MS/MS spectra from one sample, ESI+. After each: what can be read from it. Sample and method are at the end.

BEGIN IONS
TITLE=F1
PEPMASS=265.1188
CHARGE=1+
207.102 999 C12H15O3+
99.045 681 C5H7O2+
161.096 526 C11H13O+
247.133 440
105.070 344 C8H9+
147.080 337 C10H11O+
119.086 308 C9H11+
121.065 301 C8H9O+ (piece *C(=O)Cc1ccccc1)
93.070 296 C7H9+ (piece *Cc1ccccc1)
205.122 290
109.065 263 C7H9O+
205.085 242 C12H13O3+
187.112 237
145.065 236 C10H9O+
189.091 233 C12H13O2+
95.050 229 C6H7O+
173.060 225 C11H9O2+
107.086 213 C8H11+
71.050 208 C4H7O+
135.081 202 C9H11O+
91.055 194 C7H7+ benzyl/tropylium
145.101 193 C11H13+
END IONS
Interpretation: [M+H]+ of C13H16N2O4, probably Phenylacetylglutamine, NC(=O)CCC(NC(=O)Cc1ccccc1)C(=O)O. This scan alone may not settle the call. Retention 203 s.
Structure candidates for C13H16N2O4 [M+H]+, most likely first: Phenylacetylglutamine, NC(=O)CCC(NC(=O)Cc1ccccc1)C(=O)O: 0.75; not listed: 0.25

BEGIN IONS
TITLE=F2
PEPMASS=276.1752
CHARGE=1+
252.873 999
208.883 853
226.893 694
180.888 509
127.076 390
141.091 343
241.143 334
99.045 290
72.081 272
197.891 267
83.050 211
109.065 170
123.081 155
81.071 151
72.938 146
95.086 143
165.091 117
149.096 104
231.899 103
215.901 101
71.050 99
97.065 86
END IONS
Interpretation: Small ions: 95.086 C7H11+, 83.050 C5H7O+, 81.071 C6H9+, 72.081 C4H10N+. Formula: undetermined. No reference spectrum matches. Retention 203 s.

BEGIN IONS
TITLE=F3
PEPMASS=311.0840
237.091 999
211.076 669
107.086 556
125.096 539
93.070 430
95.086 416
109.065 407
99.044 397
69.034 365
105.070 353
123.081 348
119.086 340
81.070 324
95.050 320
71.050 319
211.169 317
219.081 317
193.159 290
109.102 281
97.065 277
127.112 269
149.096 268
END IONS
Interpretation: Small ions: 119.086 C9H11+, 109.102 C8H13+, 107.086 C8H11+, 105.070 C8H9+, 95.086 C7H11+, 93.070 C7H9+, 81.070 C6H9+, 71.050 C4H7O+, 69.034 C4H5O+. Ranked ion formulas (unconfirmed): C18H16O3P+ 0.48; C19H16ClO2+ 0.42. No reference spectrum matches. Retention 204 s.

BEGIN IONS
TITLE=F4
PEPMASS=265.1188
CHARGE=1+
173.060 999 C11H9O2+
145.065 910 C10H9O+
205.086 779 C12H13O3+
217.086 560
117.070 440 C9H9+
190.062 394 C11H10O3+•
115.054 206 C9H7+
156.057 178 C11H8O+•
207.102 164 C12H15O3+
203.070 148 C12H11O3+
99.045 146 C5H7O2+
155.060 113 C10H7N2+
147.080 110 C10H11O+
161.096 97 C11H13O+
247.132 89
119.086 85 C9H11+
105.070 81 C8H9+
235.097 80
91.055 75 C7H7+
109.065 70 C7H9O+
121.065 67 C8H9O+
103.055 64 C8H7+
END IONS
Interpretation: Ion C13H17N2O4+, likely [M+H]+ of C13H16N2O4; structure open. Retention 204 s.

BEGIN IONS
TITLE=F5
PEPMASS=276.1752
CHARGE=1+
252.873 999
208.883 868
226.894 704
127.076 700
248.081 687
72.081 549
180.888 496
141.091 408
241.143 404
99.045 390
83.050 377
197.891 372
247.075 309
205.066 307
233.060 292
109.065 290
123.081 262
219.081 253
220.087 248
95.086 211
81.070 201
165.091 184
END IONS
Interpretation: Small ions: 99.045 C5H7O2+, 95.086 C7H11+, 81.070 C6H9+, 72.081 C4H10N+. Formula: undetermined. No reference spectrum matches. Retention 204 s.

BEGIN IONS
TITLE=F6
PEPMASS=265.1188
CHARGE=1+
173.060 999 C11H9O2+
205.086 914 C12H13O3+
145.065 810 C10H9O+
217.086 598
117.070 385 C9H9+
190.062 363 C11H10O3+•
115.054 174 C9H7+
156.057 165 C11H8O+•
203.070 164 C12H11O3+
235.096 101
155.060 96 C10H7N2+
103.055 51 C8H7+
202.063 45
147.080 44 C10H11O+
129.070 41 C10H9+
END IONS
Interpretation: Ion C13H17N2O4+, likely [M+H]+ of C13H16N2O4; structure open. Retention 205 s.

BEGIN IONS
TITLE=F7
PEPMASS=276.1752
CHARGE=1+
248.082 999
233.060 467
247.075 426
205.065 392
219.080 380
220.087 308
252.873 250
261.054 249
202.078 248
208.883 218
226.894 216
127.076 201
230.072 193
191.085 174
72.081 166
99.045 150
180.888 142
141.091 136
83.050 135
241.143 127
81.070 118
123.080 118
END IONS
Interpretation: Small ions: 99.045 C5H7O2+, 83.050 C5H7O+, 81.070 C6H9+, 72.081 C4H10N+. Formula: undetermined. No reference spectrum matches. Retention 205 s.

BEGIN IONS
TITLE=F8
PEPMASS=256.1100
213.055 999 C10H12ClNO2+•
210.068 968 C11H13ClNO+
241.050 714
239.127 528
95.050 473 C6H7O+
153.070 447
101.060 427 C5H9O2+
195.044 361 C10H10ClNO+•
167.049 357 C9H10ClN+•
221.117 334
182.072 300 C10H13ClN+
238.061 292
81.070 283 C6H9+
238.147 280
55.055 274 C4H7+
181.065 271 C10H12ClN+•
228.077 260
109.065 251 C7H9O+
192.110 249
86.061 249 C4H8NO+
185.059 248 C9H12ClNO+•
99.045 230 C5H7O2+
END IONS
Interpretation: Ion C13H19ClNO2+, likely [M+H]+ of C13H18ClNO2; structure open. This scan alone may not settle the call. Retention 205 s.
Structure candidates for C13H18ClNO2 [M+H]+, most likely first: hydroxybupropion, CC(NC(C)(C)CO)C(=O)c1cccc(Cl)c1: 0.10; Radafaxine, CC1NC(C)(C)COC1(O)c1cccc(Cl)c1: 0.09; not listed: 0.81

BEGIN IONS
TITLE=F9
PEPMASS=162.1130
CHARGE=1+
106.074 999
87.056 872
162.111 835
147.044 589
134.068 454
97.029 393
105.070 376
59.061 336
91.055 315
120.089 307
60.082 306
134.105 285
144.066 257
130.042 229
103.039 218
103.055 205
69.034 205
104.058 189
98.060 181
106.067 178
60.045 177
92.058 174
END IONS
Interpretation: Neutral losses: C3H9N to 103.039. Small ions: 103.039 C4H7O3+, 87.056 C3H7N2O+, 60.082 C3H10N+, 60.045 C2H6NO+. Formula: undetermined. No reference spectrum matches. Retention 205 s.

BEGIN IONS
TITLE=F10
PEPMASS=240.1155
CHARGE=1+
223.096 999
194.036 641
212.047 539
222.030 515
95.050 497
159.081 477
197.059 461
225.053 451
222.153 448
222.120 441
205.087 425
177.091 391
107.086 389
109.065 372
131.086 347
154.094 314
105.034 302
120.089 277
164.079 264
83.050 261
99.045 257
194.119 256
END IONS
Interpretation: Best ion formula, uncertain: C14H14N3O+. The call may need more than this one scan. Retention 205 s.

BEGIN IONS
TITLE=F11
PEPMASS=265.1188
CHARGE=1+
173.060 999 C11H9O2+
205.086 881 C12H13O3+
145.065 807 C10H9O+
217.086 593
117.070 371 C9H9+
190.062 361 C11H10O3+•
115.054 185 C9H7+
156.057 163 C11H8O+•
203.070 159 C12H11O3+
235.096 92
155.060 86 C10H7N2+
103.055 54 C8H7+
202.063 47
END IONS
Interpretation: Ion C13H17N2O4+, likely [M+H]+ of C13H16N2O4; structure open. Retention 205 s.

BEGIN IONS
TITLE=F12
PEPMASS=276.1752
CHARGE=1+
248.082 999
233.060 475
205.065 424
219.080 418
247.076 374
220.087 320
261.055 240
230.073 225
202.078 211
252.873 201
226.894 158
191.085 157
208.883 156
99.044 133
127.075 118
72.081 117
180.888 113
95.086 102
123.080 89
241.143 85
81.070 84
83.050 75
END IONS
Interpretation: Small ions: 95.086 C7H11+, 81.070 C6H9+, 72.081 C4H10N+. Formula: undetermined. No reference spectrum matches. Retention 205 s.

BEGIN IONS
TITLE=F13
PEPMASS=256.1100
213.055 999 C10H12ClNO2+•
210.068 923 C11H13ClNO+
101.060 826 C5H9O2+
95.050 815 C6H7O+
241.050 811
239.129 636
221.117 540
238.145 537
55.055 514 C4H7+
93.070 455 C7H9+
228.077 424
109.065 417 C7H9O+
181.065 366 C10H12ClN+•
110.069 362
238.061 360
111.081 356 C7H11O+
99.045 338 C5H7O2+
195.045 337 C10H10ClNO+•
107.086 334 C8H11+
220.135 324
81.070 318 C6H9+
220.104 318
END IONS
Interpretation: Best ion formula, uncertain: C13H19ClNO2+. This scan alone may not settle the call. Retention 205 s.
Structure candidates for C13H18ClNO2 [M+H]+, most likely first: hydroxybupropion, CC(NC(C)(C)CO)C(=O)c1cccc(Cl)c1: 0.09; Radafaxine, CC1NC(C)(C)COC1(O)c1cccc(Cl)c1: 0.08; not listed: 0.83

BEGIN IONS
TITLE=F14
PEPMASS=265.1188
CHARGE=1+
173.060 999 C11H9O2+
205.086 825 C12H13O3+
145.065 768 C10H9O+
217.086 559
190.063 332 C11H10O3+•
117.070 319 C9H9+
203.070 164 C12H11O3+
156.057 147 C11H8O+•
115.054 145 C9H7+
235.097 100
155.060 70 C10H7N2+
103.055 42 C8H7+
159.081 41 C11H11O+
END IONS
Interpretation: Ion C13H17N2O4+, likely [M+H]+ of C13H16N2O4; structure open. Retention 206 s.

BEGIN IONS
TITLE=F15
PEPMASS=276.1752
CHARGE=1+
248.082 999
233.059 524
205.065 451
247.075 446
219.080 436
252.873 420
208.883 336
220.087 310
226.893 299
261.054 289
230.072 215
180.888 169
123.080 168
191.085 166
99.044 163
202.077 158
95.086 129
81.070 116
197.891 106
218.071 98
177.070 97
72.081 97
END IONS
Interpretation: Small ions: 95.086 C7H11+, 81.070 C6H9+, 72.081 C4H10N+. Formula: undetermined. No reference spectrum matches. Retention 206 s.

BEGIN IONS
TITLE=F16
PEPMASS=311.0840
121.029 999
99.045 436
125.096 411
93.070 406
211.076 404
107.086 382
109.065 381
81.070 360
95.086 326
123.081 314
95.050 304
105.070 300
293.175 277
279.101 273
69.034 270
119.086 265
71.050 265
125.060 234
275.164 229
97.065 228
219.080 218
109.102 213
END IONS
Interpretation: Small ions: 119.086 C9H11+, 109.102 C8H13+, 107.086 C8H11+, 105.070 C8H9+, 95.086 C7H11+, 93.070 C7H9+, 81.070 C6H9+, 71.050 C4H7O+, 69.034 C4H5O+. Ranked ion formulas (unconfirmed): C18H16O3P+ 0.44; C19H16ClO2+ 0.10. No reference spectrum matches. Retention 206 s.

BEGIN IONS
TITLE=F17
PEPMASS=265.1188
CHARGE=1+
205.086 999 C12H13O3+
173.060 963 C11H9O2+
145.065 777 C10H9O+
217.086 602
190.063 388 C11H10O3+•
117.070 384 C9H9+
115.055 163 C9H7+
156.057 158 C11H8O+•
203.070 155 C12H11O3+
235.096 95
155.060 82 C10H7N2+
147.081 67 C10H11O+
247.132 66
105.070 54 C8H9+
99.044 53 C5H7O2+
95.086 51 C7H11+
103.054 49 C8H7+
109.065 49 C7H9O+
93.070 48 C7H9+
91.055 48 C7H7+
121.065 48 C8H9O+
202.063 47
END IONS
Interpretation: Ion C13H17N2O4+, likely [M+H]+ of C13H16N2O4; structure open. Retention 206 s.

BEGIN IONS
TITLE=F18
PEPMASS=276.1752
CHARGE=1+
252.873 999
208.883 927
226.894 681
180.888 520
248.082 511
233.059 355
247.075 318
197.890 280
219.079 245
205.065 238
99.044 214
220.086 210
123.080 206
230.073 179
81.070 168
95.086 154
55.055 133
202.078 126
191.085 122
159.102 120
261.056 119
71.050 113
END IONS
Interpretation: Small ions: 95.086 C7H11+, 81.070 C6H9+, 71.050 C4H7O+, 55.055 C4H7+. Formula: undetermined. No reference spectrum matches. Retention 206 s.

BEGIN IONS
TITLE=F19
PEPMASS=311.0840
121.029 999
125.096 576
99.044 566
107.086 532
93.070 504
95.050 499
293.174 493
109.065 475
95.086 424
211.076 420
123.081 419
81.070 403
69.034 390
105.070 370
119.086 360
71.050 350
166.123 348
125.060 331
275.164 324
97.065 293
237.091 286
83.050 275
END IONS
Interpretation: Small ions: 119.086 C9H11+, 107.086 C8H11+, 105.070 C8H9+, 95.086 C7H11+, 93.070 C7H9+, 81.070 C6H9+, 71.050 C4H7O+, 69.034 C4H5O+. Ranked ion formulas (unconfirmed): C19H16ClO2+ 0.39; C18H16O3P+ 0.38. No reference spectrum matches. Retention 207 s.

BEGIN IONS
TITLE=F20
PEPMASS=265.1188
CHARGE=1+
173.060 999 C11H9O2+
205.086 880 C12H13O3+
145.065 810 C10H9O+
217.086 539
117.070 354 C9H9+
190.063 352 C11H10O3+•
247.132 177
99.044 177 C5H7O2+
115.054 177 C9H7+
156.057 173 C11H8O+•
93.070 139 C7H9+
203.070 131 C12H11O3+
109.065 117 C7H9O+
81.070 115 C6H9+
105.070 108 C8H9+
95.086 107 C7H11+
235.097 105
205.121 104
123.081 103 C8H11O+
119.086 102 C9H11+
95.050 91 C6H7O+
161.096 90 C11H13O+
END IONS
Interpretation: Best ion formula, uncertain: C13H17N2O4+. Retention 207 s.

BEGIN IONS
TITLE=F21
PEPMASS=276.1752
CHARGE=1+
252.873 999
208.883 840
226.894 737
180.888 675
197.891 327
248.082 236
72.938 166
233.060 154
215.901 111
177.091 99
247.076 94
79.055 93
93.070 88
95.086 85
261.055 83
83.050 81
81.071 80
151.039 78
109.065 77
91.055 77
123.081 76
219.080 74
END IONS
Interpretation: Best ion formula, uncertain: C20H22N+. Much of the strong signal is not assigned to this ion. Retention 207 s.

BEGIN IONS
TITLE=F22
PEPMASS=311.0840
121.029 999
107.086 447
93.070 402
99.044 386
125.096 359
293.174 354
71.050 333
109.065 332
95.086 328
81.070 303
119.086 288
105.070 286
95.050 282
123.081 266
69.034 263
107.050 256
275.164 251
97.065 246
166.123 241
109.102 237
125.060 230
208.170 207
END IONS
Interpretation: Small ions: 119.086 C9H11+, 109.102 C8H13+, 107.086 C8H11+, 105.070 C8H9+, 95.086 C7H11+, 93.070 C7H9+, 81.070 C6H9+, 71.050 C4H7O+, 69.034 C4H5O+. Ranked ion formulas (unconfirmed): C18H16O3P+ 0.41; C19H16ClO2+ 0.39. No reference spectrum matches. Retention 207 s.

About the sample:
Source given for the study: chemicals
Acquired on: Q Exactive Plus
Sample: dose: 0.001 uM; time: 10080 min; setting: Metal surface; material: hydroxybupropion
Title: Swabbing Project Massive Documents data
Keywords: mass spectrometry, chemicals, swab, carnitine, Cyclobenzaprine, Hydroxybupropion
